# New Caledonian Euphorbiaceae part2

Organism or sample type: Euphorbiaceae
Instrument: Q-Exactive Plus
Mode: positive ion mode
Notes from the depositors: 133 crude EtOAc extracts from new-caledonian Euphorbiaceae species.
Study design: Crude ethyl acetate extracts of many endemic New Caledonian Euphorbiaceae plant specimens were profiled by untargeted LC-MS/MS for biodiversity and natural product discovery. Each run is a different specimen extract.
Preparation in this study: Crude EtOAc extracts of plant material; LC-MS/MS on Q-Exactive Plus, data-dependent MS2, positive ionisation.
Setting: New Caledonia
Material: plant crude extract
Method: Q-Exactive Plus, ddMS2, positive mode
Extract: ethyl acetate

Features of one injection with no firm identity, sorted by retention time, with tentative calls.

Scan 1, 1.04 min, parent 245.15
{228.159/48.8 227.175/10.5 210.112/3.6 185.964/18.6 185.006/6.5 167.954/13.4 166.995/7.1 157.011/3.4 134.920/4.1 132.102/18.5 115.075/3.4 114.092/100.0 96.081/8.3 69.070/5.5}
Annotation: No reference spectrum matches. No confident formula. Small ions: 132.102 C6H14NO2+, 114.092 C6H12NO+, 96.081 C6H10N+, 69.070 C5H9+.

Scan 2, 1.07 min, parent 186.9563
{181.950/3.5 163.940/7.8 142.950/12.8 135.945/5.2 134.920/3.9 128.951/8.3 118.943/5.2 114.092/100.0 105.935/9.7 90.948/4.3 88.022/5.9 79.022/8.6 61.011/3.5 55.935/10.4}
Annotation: Reads as inorganic or metal-containing ion. Estimated probability 0.80.

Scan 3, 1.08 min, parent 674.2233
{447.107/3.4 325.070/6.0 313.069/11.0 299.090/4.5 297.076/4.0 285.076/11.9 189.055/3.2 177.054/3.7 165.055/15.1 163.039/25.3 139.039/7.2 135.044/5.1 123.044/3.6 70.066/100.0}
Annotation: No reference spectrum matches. No confident formula. Small ions: 139.039 C7H7O3+, 70.066 C4H8N+.

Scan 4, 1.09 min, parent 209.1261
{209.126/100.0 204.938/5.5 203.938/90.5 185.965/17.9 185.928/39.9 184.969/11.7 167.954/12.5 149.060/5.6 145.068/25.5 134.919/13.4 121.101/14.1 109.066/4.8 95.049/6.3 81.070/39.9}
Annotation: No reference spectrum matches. No confident formula. Small ions: 81.070 C6H9+.

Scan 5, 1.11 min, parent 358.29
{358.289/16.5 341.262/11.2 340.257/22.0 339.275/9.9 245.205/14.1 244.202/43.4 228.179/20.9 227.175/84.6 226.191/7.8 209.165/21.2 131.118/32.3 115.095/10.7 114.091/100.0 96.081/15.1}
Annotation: C18H37N4O3+; most likely C18H36N4O3 as [M+H]+. No structure assigned. The selected precursor is its M+1 isotope peak. Estimated probability 0.83.

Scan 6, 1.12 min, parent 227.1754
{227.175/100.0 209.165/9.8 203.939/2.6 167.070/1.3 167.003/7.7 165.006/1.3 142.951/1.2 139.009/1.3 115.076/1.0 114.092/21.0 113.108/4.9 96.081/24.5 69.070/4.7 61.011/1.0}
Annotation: Possibly a dimer of the ion at 114.092. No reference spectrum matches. No confident formula. Small ions: 114.092 C6H12NO+, 113.108 C6H13N2+, 96.081 C6H10N+, 69.070 C5H9+.

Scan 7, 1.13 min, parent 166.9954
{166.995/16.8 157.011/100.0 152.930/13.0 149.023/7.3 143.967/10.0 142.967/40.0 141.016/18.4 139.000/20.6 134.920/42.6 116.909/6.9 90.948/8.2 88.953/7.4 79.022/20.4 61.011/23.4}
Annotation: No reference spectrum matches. No confident formula.

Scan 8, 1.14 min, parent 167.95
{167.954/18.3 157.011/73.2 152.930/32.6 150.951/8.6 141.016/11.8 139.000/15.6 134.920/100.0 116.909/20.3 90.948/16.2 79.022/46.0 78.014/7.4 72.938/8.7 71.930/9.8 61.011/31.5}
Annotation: Reads as inorganic or metal-containing ion. Estimated probability 0.80.

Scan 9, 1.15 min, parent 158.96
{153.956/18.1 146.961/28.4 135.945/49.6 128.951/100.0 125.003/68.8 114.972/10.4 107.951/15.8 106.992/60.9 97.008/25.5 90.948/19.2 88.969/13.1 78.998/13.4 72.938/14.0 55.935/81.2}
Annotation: Reads as inorganic or metal-containing ion. Estimated probability 0.80.

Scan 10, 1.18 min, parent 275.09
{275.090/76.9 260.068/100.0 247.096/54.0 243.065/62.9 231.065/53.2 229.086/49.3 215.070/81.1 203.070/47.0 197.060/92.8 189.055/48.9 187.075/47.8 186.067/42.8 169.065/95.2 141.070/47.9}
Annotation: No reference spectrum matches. No confident formula. Small ions: 141.070 C11H9+.

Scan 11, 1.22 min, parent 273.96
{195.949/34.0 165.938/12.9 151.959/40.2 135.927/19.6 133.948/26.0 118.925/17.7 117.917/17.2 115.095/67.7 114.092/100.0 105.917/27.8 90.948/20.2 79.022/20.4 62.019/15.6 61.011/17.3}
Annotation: Reads as inorganic or metal-containing ion. Estimated probability 0.80.

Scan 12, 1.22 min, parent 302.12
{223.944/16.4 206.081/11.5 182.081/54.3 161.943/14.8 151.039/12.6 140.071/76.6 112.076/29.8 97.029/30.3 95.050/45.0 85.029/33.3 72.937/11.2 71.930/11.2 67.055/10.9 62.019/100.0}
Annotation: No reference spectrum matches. No confident formula. Small ions: 140.071 C7H10NO2+, 112.076 C6H10NO+, 97.029 C5H5O2+, 95.050 C6H7O+, 85.029 C4H5O2+, 67.055 C5H7+.

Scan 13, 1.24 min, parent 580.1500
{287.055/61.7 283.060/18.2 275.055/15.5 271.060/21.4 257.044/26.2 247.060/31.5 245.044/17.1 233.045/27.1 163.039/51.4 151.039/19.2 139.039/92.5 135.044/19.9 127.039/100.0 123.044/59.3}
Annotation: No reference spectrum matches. No confident formula. Small ions: 139.039 C7H7O3+, 127.039 C6H7O3+, 123.044 C7H7O2+.

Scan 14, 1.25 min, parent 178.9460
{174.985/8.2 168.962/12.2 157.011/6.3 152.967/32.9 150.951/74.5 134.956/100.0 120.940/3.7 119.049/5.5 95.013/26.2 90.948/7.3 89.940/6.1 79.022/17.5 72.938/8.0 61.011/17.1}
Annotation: Reads as inorganic or metal-containing ion. Estimated probability 0.80.

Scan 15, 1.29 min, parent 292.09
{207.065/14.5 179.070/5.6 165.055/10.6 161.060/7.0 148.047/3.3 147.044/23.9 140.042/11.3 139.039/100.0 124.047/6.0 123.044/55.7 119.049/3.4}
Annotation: [M+H]+ of C15H14O6, probably epicatechin, Oc1cc(O)c2c(c1)OC(c1ccc(O)c(O)c1)C(O)C2. The selected precursor is its M+1 isotope peak. Estimated probability 0.78.

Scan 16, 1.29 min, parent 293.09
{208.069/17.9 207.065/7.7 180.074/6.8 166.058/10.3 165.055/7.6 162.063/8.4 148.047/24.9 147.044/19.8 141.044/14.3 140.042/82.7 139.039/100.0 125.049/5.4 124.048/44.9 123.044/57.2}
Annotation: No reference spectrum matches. No confident formula. Small ions: 139.039 C7H7O3+, 123.044 C7H7O2+.

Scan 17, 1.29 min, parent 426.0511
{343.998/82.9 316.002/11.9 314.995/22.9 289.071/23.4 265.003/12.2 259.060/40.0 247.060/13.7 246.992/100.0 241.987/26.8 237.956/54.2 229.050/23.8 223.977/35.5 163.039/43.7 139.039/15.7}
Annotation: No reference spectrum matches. No confident formula. Small ions: 139.039 C7H7O3+.

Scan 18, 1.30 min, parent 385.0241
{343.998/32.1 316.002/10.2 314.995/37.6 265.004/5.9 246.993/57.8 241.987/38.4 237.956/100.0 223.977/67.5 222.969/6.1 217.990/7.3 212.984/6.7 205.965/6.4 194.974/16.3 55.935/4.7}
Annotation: Probably not a sample metabolite as such: iron adduct ion, FeC17H15NO6+. Estimated probability 0.78.

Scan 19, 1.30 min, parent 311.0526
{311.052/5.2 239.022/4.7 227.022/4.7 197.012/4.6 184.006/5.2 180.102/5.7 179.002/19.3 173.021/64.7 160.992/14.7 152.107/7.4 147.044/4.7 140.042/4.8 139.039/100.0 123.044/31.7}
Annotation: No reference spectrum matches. No confident formula. Small ions: 139.039 C7H7O3+, 123.044 C7H7O2+.

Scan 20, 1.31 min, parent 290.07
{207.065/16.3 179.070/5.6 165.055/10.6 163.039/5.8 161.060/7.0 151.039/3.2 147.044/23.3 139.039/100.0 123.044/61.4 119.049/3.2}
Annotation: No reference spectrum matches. No confident formula. Small ions: 139.039 C7H7O3+, 123.044 C7H7O2+.

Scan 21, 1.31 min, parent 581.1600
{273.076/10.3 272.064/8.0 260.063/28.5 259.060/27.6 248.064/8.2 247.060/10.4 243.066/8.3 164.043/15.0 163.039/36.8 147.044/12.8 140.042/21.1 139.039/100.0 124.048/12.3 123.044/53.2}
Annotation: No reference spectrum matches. No confident formula. Small ions: 139.039 C7H7O3+, 123.044 C7H7O2+.

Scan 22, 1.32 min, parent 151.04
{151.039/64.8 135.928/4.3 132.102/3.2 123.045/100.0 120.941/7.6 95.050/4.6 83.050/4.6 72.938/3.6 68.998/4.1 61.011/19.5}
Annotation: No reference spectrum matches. No confident formula. Small ions: 123.045 C7H7O2+.

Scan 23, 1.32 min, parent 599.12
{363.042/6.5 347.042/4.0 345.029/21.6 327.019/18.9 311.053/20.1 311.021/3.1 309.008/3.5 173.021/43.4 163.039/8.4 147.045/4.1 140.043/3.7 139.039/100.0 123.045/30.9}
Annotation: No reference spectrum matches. No confident formula. Small ions: 139.039 C7H7O3+, 123.045 C7H7O2+.

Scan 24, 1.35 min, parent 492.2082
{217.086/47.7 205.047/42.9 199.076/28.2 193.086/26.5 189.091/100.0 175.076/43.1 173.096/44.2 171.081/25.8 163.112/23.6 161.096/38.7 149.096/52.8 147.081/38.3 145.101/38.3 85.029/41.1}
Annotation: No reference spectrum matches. No confident formula. Small ions: 163.112 C11H15O+, 149.096 C10H13O+, 145.101 C11H13+, 85.029 C4H5O2+.

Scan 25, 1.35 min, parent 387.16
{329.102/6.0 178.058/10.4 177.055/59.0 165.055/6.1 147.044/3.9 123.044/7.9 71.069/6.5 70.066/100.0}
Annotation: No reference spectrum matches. No confident formula. Small ions: 123.044 C7H7O2+, 70.066 C4H8N+.

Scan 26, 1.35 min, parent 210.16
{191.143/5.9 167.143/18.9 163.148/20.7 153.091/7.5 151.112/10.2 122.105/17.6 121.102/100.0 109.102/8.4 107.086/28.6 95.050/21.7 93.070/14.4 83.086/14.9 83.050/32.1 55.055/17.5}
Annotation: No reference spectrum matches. No confident formula. Small ions: 167.143 C11H19O+, 163.148 C12H19+, 151.112 C10H15O+, 121.102 C9H13+, 109.102 C8H13+, 107.086 C8H11+, 95.050 C6H7O+, 93.070 C7H9+, 83.086 C6H11+, 83.050 C5H7O+.

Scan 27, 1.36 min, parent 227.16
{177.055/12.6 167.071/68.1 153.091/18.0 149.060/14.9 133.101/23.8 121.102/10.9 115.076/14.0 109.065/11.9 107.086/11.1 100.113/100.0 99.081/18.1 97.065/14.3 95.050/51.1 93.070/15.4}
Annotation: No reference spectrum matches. No confident formula. Small ions: 121.102 C9H13+, 107.086 C8H11+, 100.113 C6H14N+, 93.070 C7H9+.

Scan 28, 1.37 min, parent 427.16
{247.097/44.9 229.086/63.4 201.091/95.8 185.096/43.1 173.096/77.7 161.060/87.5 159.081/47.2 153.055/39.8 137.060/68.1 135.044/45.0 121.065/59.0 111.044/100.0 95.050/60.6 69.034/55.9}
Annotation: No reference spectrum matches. No confident formula. Small ions: 153.055 C8H9O3+, 137.060 C8H9O2+, 121.065 C8H9O+, 111.044 C6H7O2+, 95.050 C6H7O+, 69.034 C4H5O+.

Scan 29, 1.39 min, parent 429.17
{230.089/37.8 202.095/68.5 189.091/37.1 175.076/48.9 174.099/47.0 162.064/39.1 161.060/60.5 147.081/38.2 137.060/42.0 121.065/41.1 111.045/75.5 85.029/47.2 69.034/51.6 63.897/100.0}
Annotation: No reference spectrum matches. No confident formula. Small ions: 137.060 C8H9O2+, 121.065 C8H9O+, 111.045 C6H7O2+, 85.029 C4H5O2+, 69.034 C4H5O+.
